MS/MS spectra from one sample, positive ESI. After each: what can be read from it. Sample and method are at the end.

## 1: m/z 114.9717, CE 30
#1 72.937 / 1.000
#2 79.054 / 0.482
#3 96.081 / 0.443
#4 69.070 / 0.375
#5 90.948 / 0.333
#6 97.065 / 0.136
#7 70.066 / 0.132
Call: Reads as inorganic or metal-containing ion. This scan alone may not settle the call. (p = 0.78) The spectrum may be mixed. It comes off at 2.7 min.

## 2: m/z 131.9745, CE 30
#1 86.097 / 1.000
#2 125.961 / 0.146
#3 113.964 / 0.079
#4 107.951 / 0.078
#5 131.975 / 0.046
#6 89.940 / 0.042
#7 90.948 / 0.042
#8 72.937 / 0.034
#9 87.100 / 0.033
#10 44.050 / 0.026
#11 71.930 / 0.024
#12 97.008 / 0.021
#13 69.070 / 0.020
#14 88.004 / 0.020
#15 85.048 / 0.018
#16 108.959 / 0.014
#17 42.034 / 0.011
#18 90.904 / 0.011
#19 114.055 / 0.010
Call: Likely iron adduct ion: FeC2H6NO2+. This scan alone may not settle the call. (p = 0.95) The spectrum may be mixed. It comes off at 2.7 min.

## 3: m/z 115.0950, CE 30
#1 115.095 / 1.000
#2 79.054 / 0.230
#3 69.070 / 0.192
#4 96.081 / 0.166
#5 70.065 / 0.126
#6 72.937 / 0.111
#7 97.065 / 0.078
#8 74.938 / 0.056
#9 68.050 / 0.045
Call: Best ion formula, uncertain: C6H12NO+. What was isolated is the M+1 isotope of that ion. (p = 0.72) The spectrum may be mixed. It comes off at 2.7 min.

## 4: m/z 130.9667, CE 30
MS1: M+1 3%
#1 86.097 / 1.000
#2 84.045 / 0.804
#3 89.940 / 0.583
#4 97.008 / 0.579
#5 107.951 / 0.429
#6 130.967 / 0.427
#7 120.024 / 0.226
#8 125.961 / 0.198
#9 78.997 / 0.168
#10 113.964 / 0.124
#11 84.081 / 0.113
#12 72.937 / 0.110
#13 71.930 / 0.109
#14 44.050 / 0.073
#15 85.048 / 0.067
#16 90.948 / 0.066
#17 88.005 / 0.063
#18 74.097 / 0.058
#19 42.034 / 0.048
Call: Not annotated. It comes off at 2.7 min.

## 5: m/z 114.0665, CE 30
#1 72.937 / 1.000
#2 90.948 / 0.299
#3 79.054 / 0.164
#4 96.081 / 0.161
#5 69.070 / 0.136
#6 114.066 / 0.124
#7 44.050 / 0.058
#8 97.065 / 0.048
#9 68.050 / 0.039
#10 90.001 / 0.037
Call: Best ion formula, uncertain: C4H8N3O+. The spectrum may be mixed. It comes off at 2.8 min.

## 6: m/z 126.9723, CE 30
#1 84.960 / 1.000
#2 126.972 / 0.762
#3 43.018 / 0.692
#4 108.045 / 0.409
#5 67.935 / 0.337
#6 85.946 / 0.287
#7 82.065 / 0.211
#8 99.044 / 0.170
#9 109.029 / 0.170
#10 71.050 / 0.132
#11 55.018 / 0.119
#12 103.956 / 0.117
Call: Reads as inorganic or metal-containing ion. (p = 0.80) The spectrum may be mixed. It comes off at 2.8 min.

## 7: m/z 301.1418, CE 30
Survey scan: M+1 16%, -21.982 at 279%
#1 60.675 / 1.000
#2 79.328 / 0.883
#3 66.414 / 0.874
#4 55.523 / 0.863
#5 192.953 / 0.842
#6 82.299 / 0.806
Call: Composition C16H22NaO4+; not identified further. Another ion of the same compound would help confirm this. Some main peaks are unassigned, so the spectrum may be mixed. It comes off at 2.8 min.

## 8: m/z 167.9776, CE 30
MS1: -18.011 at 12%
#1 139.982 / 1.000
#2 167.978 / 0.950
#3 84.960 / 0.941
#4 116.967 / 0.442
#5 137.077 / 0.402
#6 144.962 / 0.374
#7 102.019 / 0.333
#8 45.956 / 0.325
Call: Reads as inorganic or metal-containing ion. (p = 0.80). It comes off at 2.8 min.

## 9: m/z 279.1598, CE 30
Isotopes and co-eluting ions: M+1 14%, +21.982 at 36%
#1 149.023 / 1.000 C8H5O3+
#2 61.331 / 0.092
#3 173.711 / 0.086
#4 71.914 / 0.079
Call: Likely formula C16H22O4 ([M+H]+, ion C16H23O4+). Class: Benzene and substituted derivatives. This scan alone may not settle the call. (p = 0.78). It comes off at 2.8 min.
Candidates for C16H22O4 [M+H]+, with the chance of each: Dibutyl phthalate, CCCCOC(=O)c1ccccc1C(=O)OCCCC 30%; Octyl hydrogen phthalate, CCCCCCCCOC(=O)c1ccccc1C(=O)O 4%; Diisobutyl phthalate, CC(C)COC(=O)c1ccccc1C(=O)OCC(C)C 3%; not listed 63%

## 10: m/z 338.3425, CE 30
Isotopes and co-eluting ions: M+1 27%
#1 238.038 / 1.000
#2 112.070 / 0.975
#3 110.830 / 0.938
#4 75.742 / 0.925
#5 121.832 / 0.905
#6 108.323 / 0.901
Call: Composition C22H44NO+; not identified further. This scan alone may not settle the call. Some main peaks are unassigned, so the spectrum may be mixed. It comes off at 2.8 min.

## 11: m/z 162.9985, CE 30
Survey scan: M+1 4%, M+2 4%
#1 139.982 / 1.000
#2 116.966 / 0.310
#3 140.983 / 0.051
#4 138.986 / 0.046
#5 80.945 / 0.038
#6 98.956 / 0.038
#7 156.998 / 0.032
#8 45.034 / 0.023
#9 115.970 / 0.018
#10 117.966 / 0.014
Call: Reads as inorganic or metal-containing ion. (p = 0.80). It comes off at 2.9 min.

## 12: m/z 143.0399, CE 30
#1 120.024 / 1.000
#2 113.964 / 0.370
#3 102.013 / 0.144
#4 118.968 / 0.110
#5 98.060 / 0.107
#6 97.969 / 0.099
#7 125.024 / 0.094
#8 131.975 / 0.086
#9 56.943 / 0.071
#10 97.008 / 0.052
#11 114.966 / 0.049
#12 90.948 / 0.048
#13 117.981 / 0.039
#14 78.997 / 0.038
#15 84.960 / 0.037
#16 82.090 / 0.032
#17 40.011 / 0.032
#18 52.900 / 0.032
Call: Low-mass fragments fit 98.060 C5H8NO+. The spectrum may be mixed. It comes off at 2.9 min.

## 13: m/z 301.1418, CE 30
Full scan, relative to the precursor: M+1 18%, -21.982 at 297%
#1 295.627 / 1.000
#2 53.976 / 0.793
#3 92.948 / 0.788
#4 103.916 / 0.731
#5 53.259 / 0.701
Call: Composition C16H22NaO4+; not identified further. Another ion of the same compound would help confirm this. Some main peaks are unassigned, so the spectrum may be mixed. It comes off at 2.9 min.

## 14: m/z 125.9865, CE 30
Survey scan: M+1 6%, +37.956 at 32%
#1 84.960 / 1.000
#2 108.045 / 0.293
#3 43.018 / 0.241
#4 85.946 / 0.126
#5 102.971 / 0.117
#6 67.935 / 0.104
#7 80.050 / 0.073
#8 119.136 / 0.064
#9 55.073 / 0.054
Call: Reads as inorganic or metal-containing ion. (p = 0.80). It comes off at 2.9 min.

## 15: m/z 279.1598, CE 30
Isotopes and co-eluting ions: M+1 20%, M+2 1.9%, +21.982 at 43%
#1 149.024 / 1.000 C8H5O3+
#2 95.086 / 0.118 C7H11+
#3 57.070 / 0.109 C4H9+
#4 105.008 / 0.086
#5 93.053 / 0.079
#6 67.054 / 0.075 C5H7+
#7 109.957 / 0.074
#8 72.957 / 0.068
Call: Tentatively Dibutyl phthalate, CCCCOC(=O)c1ccccc1C(=O)OCCCC or a related isomer (C16H22O4, [M+H]+). (p = 0.65). It comes off at 2.9 min.
Candidates for C16H22O4 [M+H]+, with the chance of each: Dibutyl phthalate, CCCCOC(=O)c1ccccc1C(=O)OCCCC 65%; Diisobutyl phthalate, CC(C)COC(=O)c1ccccc1C(=O)OCC(C)C 8%; not listed 27%

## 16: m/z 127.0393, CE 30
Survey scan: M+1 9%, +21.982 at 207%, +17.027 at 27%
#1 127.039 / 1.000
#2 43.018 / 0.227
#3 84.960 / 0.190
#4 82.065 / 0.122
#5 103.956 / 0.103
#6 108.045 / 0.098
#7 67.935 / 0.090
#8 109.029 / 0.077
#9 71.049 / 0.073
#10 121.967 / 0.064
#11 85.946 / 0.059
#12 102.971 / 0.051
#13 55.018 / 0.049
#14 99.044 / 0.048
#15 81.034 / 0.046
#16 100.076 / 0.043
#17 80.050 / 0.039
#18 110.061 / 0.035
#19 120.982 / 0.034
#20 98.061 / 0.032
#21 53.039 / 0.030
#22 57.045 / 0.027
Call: Precursor loses H2O to 109.029, CO to 99.044, CH2O2 to 81.034, C2H2O3 to 53.039. Low-mass fragments fit 109.029 C6H5O2+, 99.044 C5H7O2+, 81.034 C5H5O+, 71.049 C4H7O+, 57.045 C2H5N2+, 55.018 C3H3O+, 53.039 C4H5+, 43.018 C2H3O+. It comes off at 2.9 min.

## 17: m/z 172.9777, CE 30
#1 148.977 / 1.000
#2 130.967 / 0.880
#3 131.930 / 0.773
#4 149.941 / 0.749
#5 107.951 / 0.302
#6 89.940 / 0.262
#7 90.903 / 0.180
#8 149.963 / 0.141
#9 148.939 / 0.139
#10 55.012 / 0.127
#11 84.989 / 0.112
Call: Reads as inorganic or metal-containing ion. (p = 0.80) The spectrum may be mixed. It comes off at 2.9 min.

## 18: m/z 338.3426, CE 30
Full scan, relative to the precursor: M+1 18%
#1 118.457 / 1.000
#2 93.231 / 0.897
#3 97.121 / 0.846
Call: Composition C22H44NO+; not identified further. This scan alone may not settle the call. Some main peaks are unassigned, so the spectrum may be mixed. It comes off at 2.9 min.

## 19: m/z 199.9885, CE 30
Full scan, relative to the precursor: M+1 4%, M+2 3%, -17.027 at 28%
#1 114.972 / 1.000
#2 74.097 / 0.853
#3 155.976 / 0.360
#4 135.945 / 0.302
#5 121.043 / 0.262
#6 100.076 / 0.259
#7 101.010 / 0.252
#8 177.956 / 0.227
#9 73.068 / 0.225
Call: Reads as inorganic or metal-containing ion. (p = 0.80). It comes off at 2.9 min.

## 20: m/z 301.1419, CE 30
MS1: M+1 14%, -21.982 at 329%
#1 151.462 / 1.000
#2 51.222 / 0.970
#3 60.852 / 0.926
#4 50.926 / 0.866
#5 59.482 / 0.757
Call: Composition C16H22NaO4+; not identified further. Another ion of the same compound would help confirm this. Some main peaks are unassigned, so the spectrum may be mixed. It comes off at 2.9 min.

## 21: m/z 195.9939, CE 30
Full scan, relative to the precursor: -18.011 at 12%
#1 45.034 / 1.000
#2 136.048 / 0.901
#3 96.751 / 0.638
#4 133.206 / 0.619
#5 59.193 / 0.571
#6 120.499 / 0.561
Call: Reads as inorganic or metal-containing ion. This scan alone may not settle the call. (p = 0.78). It comes off at 3.0 min.

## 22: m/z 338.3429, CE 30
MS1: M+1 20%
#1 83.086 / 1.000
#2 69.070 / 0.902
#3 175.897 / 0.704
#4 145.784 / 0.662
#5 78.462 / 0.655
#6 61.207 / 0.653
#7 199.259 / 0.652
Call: Composition C22H44NO+; not identified further. Some main peaks are unassigned, so the spectrum may be mixed. It comes off at 3.0 min.

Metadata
Mass spectrometer: Thermo Orbitrap Exploris 120
Study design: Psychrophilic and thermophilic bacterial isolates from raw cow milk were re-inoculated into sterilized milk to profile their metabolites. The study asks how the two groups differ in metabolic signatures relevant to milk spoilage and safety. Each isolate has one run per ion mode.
Strain: isolate GR1
Material: sterilized milk culture
Method: positive ion mode
Treatment: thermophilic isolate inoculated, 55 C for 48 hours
Group: thermophile
Project: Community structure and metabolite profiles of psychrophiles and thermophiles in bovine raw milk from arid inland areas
